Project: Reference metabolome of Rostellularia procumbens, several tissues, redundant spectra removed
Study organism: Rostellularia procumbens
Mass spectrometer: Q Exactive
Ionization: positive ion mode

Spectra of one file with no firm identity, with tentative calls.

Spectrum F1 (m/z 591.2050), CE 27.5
(83.011,1) C2H4NaO2+
(86.097,1)
(95.011,3) C3H4NaO2+
(96.019,1)
(112.014,1)
(113.021,3) C3H6NaO3+
(137.060,1) C8H9O2+
(157.047,1) C5H10NaO4+
(185.042,6) C6H10NaO5+
(185.058,1) C10H10NaO2+
(201.037,2) C6H10NaO6+
(203.052,2) C6H12NaO6+
(217.047,2) C10H10NaO4+
(232.071,14) C11H13NaO4+•
(365.121,2) C16H22NaO8+
(366.229,1)
(381.117,1) C16H22NaO9+
(591.204,100) precursor
-> Ion C27H36NaO13+, likely [M+Na]+ of C27H36O13; structure open. Confidence 0.95.
Ranked candidates for C27H36O13 [M+Na]+: Citrusin B, COc1cc(C(O)C(CO)Oc2c(OC)cc(C=CCO)cc2OC)ccc1OC1OC(CO)C(O)C(O)C1O (0.06); COc1cc(C(O)C(COC2OC(CO)C(O)C(O)C2O)Oc2c(OC)cc(C=CCO)cc2OC)ccc1O (0.05); Guaiacylglycerol beta-sinapyl ether 7-O-glucoside, COc1cc(C(OC2OC(CO)C(O)C(O)C2O)C(CO)Oc2c(OC)cc(C=CCO)cc2OC)ccc1O (0.05); not listed (0.84)

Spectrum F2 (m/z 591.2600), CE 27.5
(67.055,3) C5H7+
(415.194,5) C30H25NO+•
(416.200,4)
(429.210,11) C31H27NO+•
(430.216,5)
(443.224,4)
(444.237,10)
(445.241,6) C32H31NO+•
(459.256,4)
(472.227,5) C33H30NO2+
(473.235,6) C31H29N4O+
(474.243,3) C33H32NO2+
(487.249,29)
(489.230,3) C31H29N4O2+
(503.245,3) C32H31N4O2+ loss of C3H4O3
(531.240,16) C33H31N4O3+ loss of C2H4O2
(532.247,5) C33H32N4O3+•
(591.259,100) precursor
-> Ion formula probably C35H35N4O5+. Confidence 0.56.
Ranked candidates for C35H34N4O5 [M+H]+: C=CC1=C(C)C2=NC1=CC1=NC(=Cc3[nH]c(c(=C(O)CC(=O)OC)c3C)=CC3=NC(=C2)C(C)=C3CCC(=O)O)C(C=C)=C1C (0.07); C=Cc1c(C)c2cc3nc(c4c5nc(cc6[nH]c(cc1[nH]2)c(C)c6CC)C(C)=C5C(=O)OC(=O)C4)C1(CC1CC(=O)O)C3C (0.05); not listed (0.88)

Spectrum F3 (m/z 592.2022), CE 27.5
(263.070,3)
(275.070,4)
(290.093,4)
(305.081,4)
(319.096,12) C20H15O4+
(320.104,11) C20H16O4+•
(321.111,4)
(336.099,9)
(351.121,7)
(364.094,4)
(365.101,4)
(395.112,100) C22H19O7+
-> Ion C28H34NO13+, likely [M+NH4]+ of C28H30O13; structure open. Confidence 0.81.

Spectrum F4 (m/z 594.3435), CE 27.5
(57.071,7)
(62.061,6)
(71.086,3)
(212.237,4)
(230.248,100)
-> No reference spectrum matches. Ranked ion formulas (unconfirmed): C35H48NO7+ (56% of fragment height).

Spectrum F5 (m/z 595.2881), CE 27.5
(55.055,13) C4H7+
(67.055,42) C5H7+
(69.071,14) C5H9+
(79.055,28) C6H7+
(81.071,36) C6H9+
(91.055,17) C7H7+
(93.070,36) C7H9+
(95.086,30) C7H11+
(98.985,49) H4O4P+
(105.070,13) C8H9+
(107.086,19) C8H11+
(109.102,12) C8H13+
(121.101,15) C9H13+
(133.101,9) C10H13+
(135.117,10) C10H15+
(155.010,25) C3H8O5P+
(261.222,20) C18H29O+
(335.258,100) C21H35O3+
-> Tentatively the lipid LPI 18:3 (C27H47O12P, [M+H]+). Confidence 0.64.

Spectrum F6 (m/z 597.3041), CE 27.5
(55.055,13) C4H7+
(57.034,7) C3H5O+
(67.055,39) C5H7+
(69.071,15) C5H9+
(79.055,12) C6H7+
(81.071,38) C6H9+
(83.086,8) C6H11+
(91.055,6) C7H7+
(93.070,13) C7H9+
(95.086,27) C7H11+
(98.985,38) H4O4P+
(107.086,6) C8H11+
(109.102,11) C8H13+
(121.101,6) C9H13+
(155.010,22) C3H8O5P+
(263.237,10) C18H31O+
(317.063,5) C9H18O10P+
(337.274,100) C21H37O3+
-> Tentatively the lipid LPI 18:2 (C27H49O12P, [M+H]+). Confidence 0.59.

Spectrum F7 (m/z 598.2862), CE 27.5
(97.029,14) C5H5O2+
(107.050,4) C7H7O+
(136.052,5)
(148.052,5)
(151.076,100) C9H11O2+
(163.075,5) C10H11O2+
(165.091,6) C10H13O2+
(166.063,9)
(177.091,9) C11H13O2+
(181.086,58) C10H13O3+
(191.107,5) C12H15O2+
(203.107,6) C13H15O2+
(217.123,7) C14H17O2+
(233.117,4) C14H17O3+
(247.133,5) C15H19O3+
(370.177,8)
(385.201,38) C23H29O5+
(403.212,24) C23H31O6+
-> Ion C29H44NO12+, likely [M+NH4]+ of C29H40O12; structure open. Confidence 0.75.

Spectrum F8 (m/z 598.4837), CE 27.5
(67.055,12) C5H7+
(79.055,9) C6H7+
(81.071,11) C6H9+
(86.097,100) C5H12N+
(91.055,15) C7H7+
(93.071,9) C7H9+
(95.086,7) C7H11+
(105.071,6) C8H9+
(107.086,6) C8H11+
(119.086,8) C9H11+
(121.102,7) C9H13+
(131.086,8) C10H11+
(132.102,38) C6H14NO2+
(133.101,4) C10H13+
(143.085,3)
(145.102,7) C11H13+
(157.101,4)
(159.117,3)
-> Ion formula probably C38H64NO4+. Confidence 0.83.

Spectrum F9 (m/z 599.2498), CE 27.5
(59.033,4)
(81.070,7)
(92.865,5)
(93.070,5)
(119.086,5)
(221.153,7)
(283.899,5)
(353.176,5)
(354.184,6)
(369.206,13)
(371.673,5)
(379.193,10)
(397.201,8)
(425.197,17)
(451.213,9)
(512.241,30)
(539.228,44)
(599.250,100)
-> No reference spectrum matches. Ranked ion formulas (unconfirmed): C33H35N4O7+ (83% of fragment height). Mass differences fit C2H4O2 to 539.228. Small ions: 119.086 C9H11+, 93.070 C7H9+, 81.070 C6H9+.

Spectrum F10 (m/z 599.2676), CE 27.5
(97.065,1)
(203.052,2) C6H12NaO6+
(259.079,3) C9H16NaO7+
(275.162,5) C15H24NaO3+
(331.155,1)
(347.095,39) C12H20NaO10+
(355.154,3)
(599.267,100) precursor
-> Ion formula probably C27H44NaO13+. Confidence 0.89.

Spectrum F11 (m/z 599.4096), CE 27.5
(67.055,19) C5H7+
(69.071,17) C5H9+
(79.055,17) C6H7+
(81.071,21) C6H9+
(91.055,23) C7H7+
(93.070,43) C7H9+
(95.086,25) C7H11+
(105.070,33) C8H9+
(107.086,20) C8H11+
(119.086,30) C9H11+
(121.101,60) C9H13+
(133.101,19) C10H13+
(145.101,21) C11H13+
(157.101,16) C12H13+
(167.107,100) C10H15O2+
(221.154,23) C14H21O2+
(233.154,23) C15H21O2+
(599.409,84) precursor
-> Ion formula probably C40H55O4+. Confidence 0.76.

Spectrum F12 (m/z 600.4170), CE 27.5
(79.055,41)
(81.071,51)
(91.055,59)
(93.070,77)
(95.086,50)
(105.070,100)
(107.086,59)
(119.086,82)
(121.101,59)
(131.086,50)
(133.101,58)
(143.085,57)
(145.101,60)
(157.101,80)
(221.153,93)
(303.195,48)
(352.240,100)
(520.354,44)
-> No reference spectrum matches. No confident formula. Small ions: 157.101 C12H13+, 145.101 C11H13+, 143.085 C11H11+, 133.101 C10H13+, 131.086 C10H11+, 121.101 C9H13+, 119.086 C9H11+, 107.086 C8H11+, 105.070 C8H9+, 95.086 C7H11+, 93.070 C7H9+, 91.055 C7H7+. Possible markers: 91.055 (benzyl or tropylium).

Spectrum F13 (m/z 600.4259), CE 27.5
(55.055,10) C4H7+
(67.055,9) C5H7+
(79.055,16) C6H7+
(81.071,23) C6H9+
(86.097,12) C5H12N+
(91.055,13) C7H7+
(93.070,10) C7H9+
(95.049,16) C6H7O+
(95.086,9) C7H11+
(105.070,12) C8H9+
(119.086,17) C9H11+
(131.086,11) C10H11+
(145.102,14) C11H13+
(147.080,9) C10H11O+
(291.195,100) C18H27O3+
(452.216,9)
(513.245,12)
(540.229,20)
-> Ion formula probably C36H58NO6+. Confidence 0.71.

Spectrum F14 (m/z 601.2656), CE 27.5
(230.993,3)
(341.051,7) C9H18NaO10S+
(375.250,100) C21H36NaO4+
(376.253,4)
(583.255,5) C27H44NaO10S+ loss of H2O
(601.261,10) precursor
-> Probably SQMG 18:3, C27H46O11S, as [M+Na]+. Confidence 0.76.

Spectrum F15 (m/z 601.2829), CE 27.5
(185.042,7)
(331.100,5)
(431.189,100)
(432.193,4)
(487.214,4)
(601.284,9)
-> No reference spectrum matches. Ranked ion formulas (unconfirmed): C27H46NaO13+ (93% of fragment height). The first would be C27H46O13 as [M+Na]+. Under C27H46NaO13+: fragments: 431.189 C18H32NaO10+, 331.100 C12H20NaO9+, 185.042 C6H10NaO5+.

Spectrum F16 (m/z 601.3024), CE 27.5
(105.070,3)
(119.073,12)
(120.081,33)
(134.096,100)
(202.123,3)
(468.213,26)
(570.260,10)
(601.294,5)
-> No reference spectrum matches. Ranked ion formulas (unconfirmed): C34H41N4O6+ (97% of fragment height). Small ions: 134.096 C9H12N+, 120.081 C8H10N+. Possible markers: 120.081 (phenylalanine immonium).

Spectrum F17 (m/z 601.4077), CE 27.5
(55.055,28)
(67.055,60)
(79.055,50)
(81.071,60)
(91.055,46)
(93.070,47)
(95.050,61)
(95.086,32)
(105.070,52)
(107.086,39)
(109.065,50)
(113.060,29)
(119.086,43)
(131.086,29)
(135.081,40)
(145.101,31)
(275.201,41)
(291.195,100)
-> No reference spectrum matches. No confident formula. Small ions: 145.101 C11H13+, 135.081 C9H11O+, 131.086 C10H11+, 119.086 C9H11+, 113.060 C6H9O2+, 109.065 C7H9O+, 107.086 C8H11+, 105.070 C8H9+, 95.086 C7H11+, 95.050 C6H7O+, 93.070 C7H9+, 91.055 C7H7+. Possible markers: 91.055 (benzyl or tropylium).

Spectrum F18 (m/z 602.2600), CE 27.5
(60.082,14)
(65.039,18) C5H5+
(91.055,20) C7H7+
(93.034,13) C6H5O+
(103.055,17) C8H7+
(105.070,19) C8H9+
(110.037,16) C6H6O2+•
(111.045,16) C6H7O2+
(120.081,50)
(121.029,14) C7H5O2+
(125.060,20) C7H9O2+
(151.075,23) C9H11O2+
(153.055,100) C8H9O3+
(253.087,13) C16H13O3+
(307.096,15) C19H15O4+
(325.108,53) C19H17O5+
(339.123,25) C20H19O5+
(357.132,58)
-> Ion formula probably C31H40NO11+. Confidence 0.58.

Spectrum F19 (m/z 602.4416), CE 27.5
(55.055,11) C4H7+
(67.055,20) C5H7+
(79.055,17) C6H7+
(81.071,39) C6H9+
(91.055,15) C7H7+
(93.070,19) C7H9+
(95.086,15) C7H11+
(105.070,22) C8H9+
(107.086,14) C8H11+
(109.065,16) C7H9O+
(119.086,18) C9H11+
(121.102,12) C9H13+
(131.086,13) C10H11+
(133.101,14) C10H13+
(145.101,12) C11H13+
(147.117,16) C11H15+
(275.201,100) C18H27O2+
(293.211,41) C18H29O3+
-> Ion C36H60NO6+, likely [M+NH4]+ of C36H56O6; structure open. Confidence 0.80.

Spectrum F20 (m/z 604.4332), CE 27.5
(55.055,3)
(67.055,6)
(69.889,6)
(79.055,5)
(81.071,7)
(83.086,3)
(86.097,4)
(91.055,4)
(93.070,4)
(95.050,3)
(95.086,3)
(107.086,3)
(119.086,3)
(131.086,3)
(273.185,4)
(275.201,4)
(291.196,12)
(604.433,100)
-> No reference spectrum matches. No confident formula. Small ions: 131.086 C10H11+, 119.086 C9H11+, 95.086 C7H11+, 93.070 C7H9+, 91.055 C7H7+, 86.097 C5H12N+. Possible markers: 91.055 (benzyl or tropylium), 86.097 (leucine or isoleucine immonium).

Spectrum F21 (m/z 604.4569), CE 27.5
(67.055,27) C5H7+
(69.071,21) C5H9+
(79.055,21) C6H7+
(81.071,37) C6H9+
(85.102,46) C6H13+
(91.055,26) C7H7+
(93.070,27) C7H9+
(95.086,29) C7H11+
(105.070,19) C8H9+
(107.086,19) C8H11+
(113.096,43) C7H13O+
(131.086,17) C10H11+
(147.117,18) C11H15+
(165.127,51) C11H17O+
(275.201,50) C18H27O2+
(277.216,79) C18H29O2+
(293.211,21) C18H29O3+
(295.226,100) C18H31O3+
-> Ion C36H62NO6+, likely [M+NH4]+ of C36H58O6; structure open. Confidence 0.85.

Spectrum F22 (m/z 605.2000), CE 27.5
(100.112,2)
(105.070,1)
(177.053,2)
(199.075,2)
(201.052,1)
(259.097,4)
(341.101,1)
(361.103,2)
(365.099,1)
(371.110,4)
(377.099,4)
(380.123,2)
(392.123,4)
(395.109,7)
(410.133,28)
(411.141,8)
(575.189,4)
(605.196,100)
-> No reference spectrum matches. No confident formula. Mass differences fit CH2O to 575.189. Small ions: 100.112 C6H14N+.

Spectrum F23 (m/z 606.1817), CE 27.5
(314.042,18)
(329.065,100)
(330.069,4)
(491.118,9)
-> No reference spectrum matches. Ranked ion formulas (unconfirmed): C28H32NO14+ (100% of fragment height). Under C28H32NO14+: fragment formulas: 491.118 C23H23O12+, 329.065 C17H13O7+.

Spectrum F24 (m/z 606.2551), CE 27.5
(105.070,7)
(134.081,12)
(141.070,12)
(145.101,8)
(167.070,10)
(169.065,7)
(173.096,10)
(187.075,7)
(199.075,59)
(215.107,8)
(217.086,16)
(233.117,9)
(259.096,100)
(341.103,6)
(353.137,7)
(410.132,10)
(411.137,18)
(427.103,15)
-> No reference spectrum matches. No confident formula. Small ions: 173.096 C12H13O+, 145.101 C11H13+, 141.070 C11H9+, 134.081 C5H12NO3+, 105.070 C8H9+.

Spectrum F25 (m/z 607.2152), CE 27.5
(71.050,1) C4H7O+
(79.055,1) C6H7+
(81.071,2) C6H9+
(91.055,1) C7H7+
(93.070,1) C7H9+
(105.071,1) C8H9+
(107.086,1) C8H11+
(109.102,1) C8H13+
(119.086,1) C9H11+
(121.101,1) C9H13+
(127.112,1) C8H15O+
(133.101,1) C10H13+
(135.117,1) C10H15+
(145.102,1) C11H13+
(395.110,4) C20H20NaO7+
(410.133,9) C21H23NaO7+•
(411.141,1) C21H24NaO7+
(607.213,100) precursor
-> Ion formula probably C31H36NaO11+. Confidence 0.82.
